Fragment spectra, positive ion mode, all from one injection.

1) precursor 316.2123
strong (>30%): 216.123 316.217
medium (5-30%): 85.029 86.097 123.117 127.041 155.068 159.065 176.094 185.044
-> Candidate ion formulas, none certain: C16H30NO5+ (39% of fragment height). By mass alone: 123.117 C9H15+, 85.029 C4H5O2+. tR 1.5 min.

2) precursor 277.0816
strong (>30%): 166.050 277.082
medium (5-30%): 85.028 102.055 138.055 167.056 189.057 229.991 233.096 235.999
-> Candidate ion formulas, none certain: C13H13N2O5+ (51% of fragment height). By mass alone: 102.055 C4H8NO2+, 85.028 C4H5O2+. tR 1.5 min.

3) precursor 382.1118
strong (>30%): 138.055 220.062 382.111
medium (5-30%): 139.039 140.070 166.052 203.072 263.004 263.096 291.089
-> By mass alone: 139.039 C7H7O3+. tR 1.5 min.

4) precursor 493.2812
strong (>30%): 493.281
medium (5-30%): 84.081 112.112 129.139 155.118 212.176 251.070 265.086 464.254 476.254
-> Tentatively O=C1C2c3cc(ccc3OC2c2ccc(O)cc2)C2CC(O)=NCCCN1CCCCNCCCN2 or a related isomer (C28H36N4O4, [M+H]+). Class: 2-arylbenzofuran flavonoids. Estimated probability 0.52. tR 1.5 min.
Ranked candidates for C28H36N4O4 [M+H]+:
- O=C1C2c3cc(ccc3OC2c2ccc(O)cc2)C2CC(O)=NCCCN1CCCCNCCCN2, p=42%
- O=C1CC2NCCCNCCCCN(CCCN1)C(=O)C1c3c(cccc32)OC1c1ccc(O)cc1, p=13%
- O=C1CC2NCCCNCCCCN(CCCN1)C(=O)C=Cc1ccc(O)c(c1)Oc1ccc2cc1, p=6%
- something else, p=39%
Peak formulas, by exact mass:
- 84.081: C5H10N+
- 112.112: C7H14N+
- 129.139: C7H17N2+
- 155.118: C8H15N2O+
- 212.176: C11H22N3O+
- 251.070: C16H11O3+
- 265.086: C17H13O3+
- 464.254: C27H34N3O4+
- 476.254: C28H34N3O4+
- 493.281: precursor

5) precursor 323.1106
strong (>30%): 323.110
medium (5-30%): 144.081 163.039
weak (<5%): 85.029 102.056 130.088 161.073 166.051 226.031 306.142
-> Best ion formula, uncertain: C14H20NaO7+. Another ion of the same compound would help confirm this. tR 1.5 min.

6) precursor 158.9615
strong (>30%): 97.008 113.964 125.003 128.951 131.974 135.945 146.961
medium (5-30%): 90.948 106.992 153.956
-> Likely inorganic or metal-containing ion. Estimated probability 0.80. tR 1.5 min.

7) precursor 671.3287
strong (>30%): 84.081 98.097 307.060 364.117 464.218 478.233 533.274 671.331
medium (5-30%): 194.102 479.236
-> By mass alone: 98.097 C6H12N+, 84.081 C5H10N+. tR 1.5 min.

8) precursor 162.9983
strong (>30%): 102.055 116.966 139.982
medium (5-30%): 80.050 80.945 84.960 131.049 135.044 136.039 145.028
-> Likely inorganic or metal-containing ion. Estimated probability 0.80. tR 1.5 min.

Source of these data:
Species: Zea mays with Bacillus subtilis
Acquired on: Q-Exactive
Preparation in this study: Plant tissue dissected and extracted with methanol; untargeted LC-MS/MS on a Q-Exactive.
Extract: methanol
Material: corn plant tissue
Treatment: Bacillus subtilis inoculation
Title: Corn-Bacillus Interaction V
Keywords: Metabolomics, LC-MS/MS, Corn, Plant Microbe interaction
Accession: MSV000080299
